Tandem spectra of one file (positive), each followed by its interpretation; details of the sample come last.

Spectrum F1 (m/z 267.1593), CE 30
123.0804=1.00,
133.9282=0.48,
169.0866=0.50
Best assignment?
Composition C15H23O4+; not identified further. A better scan would help confirm this. Estimated probability 0.95. The spectrum may be mixed. Eluted at 451 s.
Fragment ions: 169.0866: C9H13O3+ | 123.0804: C8H11O+

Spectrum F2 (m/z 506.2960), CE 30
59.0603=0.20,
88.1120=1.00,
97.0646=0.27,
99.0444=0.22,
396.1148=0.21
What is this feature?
Low-mass fragments fit 97.0646 C6H9O+, 88.1120 C5H14N+, 59.0603 C2H7N2+. No formula scored well. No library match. The spectrum may be mixed. Eluted at 451 s.

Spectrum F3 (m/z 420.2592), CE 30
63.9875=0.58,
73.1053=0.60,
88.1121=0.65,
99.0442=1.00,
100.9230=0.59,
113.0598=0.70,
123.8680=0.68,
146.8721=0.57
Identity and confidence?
Tentative composition C20H38NO8+. A better scan would help confirm this. Some main peaks are unassigned, so the spectrum may be mixed. Eluted at 451 s.

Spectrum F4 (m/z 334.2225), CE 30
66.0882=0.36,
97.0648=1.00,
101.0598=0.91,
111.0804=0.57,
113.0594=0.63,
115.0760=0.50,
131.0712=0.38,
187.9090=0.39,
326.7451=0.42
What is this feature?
C16H32NO6+; most likely C16H28O6 as [M+NH4]+. No structure assigned. Estimated probability 0.73. The spectrum may be mixed. Eluted at 452 s.
Fragment ions: 115.0760: C6H11O2+ | 113.0594: C6H9O2+ | 111.0804: C7H11O+ | 101.0598: C5H9O2+ | 97.0648: C6H9O+

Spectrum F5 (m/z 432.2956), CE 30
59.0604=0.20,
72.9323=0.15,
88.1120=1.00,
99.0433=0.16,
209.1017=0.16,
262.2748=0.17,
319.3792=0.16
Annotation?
Tentative composition C22H42NO7+. A better scan would help confirm this. Estimated probability 0.70. The spectrum may be mixed. Eluted at 452 s.
Fragment ions: 209.1017: C8H17O6+ | 99.0433: C5H7O2+ | 88.1120: C5H14N+

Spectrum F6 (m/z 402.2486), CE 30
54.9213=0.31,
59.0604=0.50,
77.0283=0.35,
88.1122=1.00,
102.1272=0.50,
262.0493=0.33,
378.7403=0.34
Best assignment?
Tentative composition C20H36NO7+. Another ion of the same compound would help confirm this. Some main peaks are unassigned, so the spectrum may be mixed. The spectrum may be mixed. Eluted at 452 s.

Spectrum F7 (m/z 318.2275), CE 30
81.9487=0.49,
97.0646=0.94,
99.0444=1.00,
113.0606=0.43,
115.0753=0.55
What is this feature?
Tentative composition C16H32NO5+. Estimated probability 0.58. The spectrum may be mixed. Eluted at 452 s.
Fragment ions: 115.0753: C6H11O2+ | 99.0444: C5H7O2+ | 97.0646: C6H9O+

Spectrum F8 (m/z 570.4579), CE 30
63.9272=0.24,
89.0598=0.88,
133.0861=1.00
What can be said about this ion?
C29H64NO9+; most likely C29H60O9 as [M+NH4]+. No structure assigned. Class: Organooxygen compounds. A better scan would help confirm this. Estimated probability 0.86. Eluted at 452 s.
Ranked candidates for C29H60O9 [M+NH4]+: 29% CCCCCCCCCCCCCOCCOCCOCCOCCOCCOCCOCCOCCO | 4% CC(C)CCCCCCCCCCOCCOCCOCCOCCOCCOCCOCCOCCO | 3% CCCCCCCCCCCCOCC(C)OCCOCCOCCOCCOCCOCCOCCO | 64% none of these
Fragment ions: 133.0861: C6H13O3+ | 89.0598: C4H9O2+

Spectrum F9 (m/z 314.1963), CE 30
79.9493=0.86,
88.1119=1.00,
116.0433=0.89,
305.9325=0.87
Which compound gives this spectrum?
Tentative composition C16H28NO5+. Another ion of the same compound would help confirm this. Some main peaks are unassigned, so the spectrum may be mixed. The spectrum may be mixed. Eluted at 452 s.

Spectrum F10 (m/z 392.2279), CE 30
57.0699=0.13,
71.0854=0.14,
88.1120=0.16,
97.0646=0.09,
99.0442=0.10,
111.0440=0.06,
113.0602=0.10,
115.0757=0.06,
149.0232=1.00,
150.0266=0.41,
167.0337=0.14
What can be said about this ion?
Tentative composition C18H34NO8+. This spectrum alone may not be enough to confirm it. Estimated probability 0.73. The spectrum may be mixed. Eluted at 453 s.
Fragment ions: 167.0337: C8H7O4+ | 149.0232: C8H5O3+ | 115.0757: C6H11O2+ | 113.0602: C6H9O2+ | 111.0440: C6H7O2+ | 99.0442: C5H7O2+ | 97.0646: C6H9O+ | 71.0854: C5H11+ | 57.0699: C4H9+

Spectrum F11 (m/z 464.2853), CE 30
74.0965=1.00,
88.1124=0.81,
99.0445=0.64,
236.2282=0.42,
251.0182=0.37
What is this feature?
Tentative composition C22H42NO9+. Another ion of the same compound would help confirm this. Estimated probability 0.58. Eluted at 453 s.
Fragment ions: 99.0445: C5H7O2+ | 88.1124: C5H14N+ | 74.0965: C4H12N+

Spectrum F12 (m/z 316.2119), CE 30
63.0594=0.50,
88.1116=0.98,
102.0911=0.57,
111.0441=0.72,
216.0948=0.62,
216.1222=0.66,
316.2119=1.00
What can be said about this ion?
Tentative composition C16H30NO5+. Estimated probability 0.62. Eluted at 453 s.
Fragment ions: 316.2119: C16H30NO5+ (precursor) | 216.1222: C10H18NO4+ | 111.0441: C6H7O2+ | 102.0911: C5H12NO+ | 88.1116: C5H14N+

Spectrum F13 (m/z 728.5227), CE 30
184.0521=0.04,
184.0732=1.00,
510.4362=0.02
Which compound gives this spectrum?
C40H75NO8P+; most likely C40H74NO8P as [M+H]+. No structure assigned. Class: Glycerophospholipids. Estimated probability 0.89. Eluted at 453 s.
Fragment ions: 184.0732: C5H15NO4P+

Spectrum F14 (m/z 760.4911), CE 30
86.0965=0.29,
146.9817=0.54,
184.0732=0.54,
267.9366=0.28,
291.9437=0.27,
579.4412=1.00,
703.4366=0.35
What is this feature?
Composition C43H71NO8P+; not identified further. Class: Glycerophospholipids. A better scan would help confirm this. Estimated probability 0.98. Eluted at 454 s.
Fragment ions: 579.4412: C38H59O4+ | 184.0732: C5H15NO4P+ | 86.0965: C5H12N+

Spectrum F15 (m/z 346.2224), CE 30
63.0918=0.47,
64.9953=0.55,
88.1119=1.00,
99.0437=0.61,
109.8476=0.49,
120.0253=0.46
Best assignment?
Tentative composition C17H32NO6+. A better scan would help confirm this. Some main peaks are unassigned, so the spectrum may be mixed. Eluted at 454 s.

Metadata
Source: Caenorhabditis elegans
Acquired on: Thermo Orbitrap ID-X Tribrid
Study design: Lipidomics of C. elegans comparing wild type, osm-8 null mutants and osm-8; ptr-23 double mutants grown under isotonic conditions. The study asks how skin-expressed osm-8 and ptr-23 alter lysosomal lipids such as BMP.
Material: whole worms (day 1 adults)
Time: day 1 adult
Medium: NGM plates with OP50, 51 mM NaCl
Genotype: osm-8(dr170) mutant
Method: positive mode lipidomics, C18
Dataset: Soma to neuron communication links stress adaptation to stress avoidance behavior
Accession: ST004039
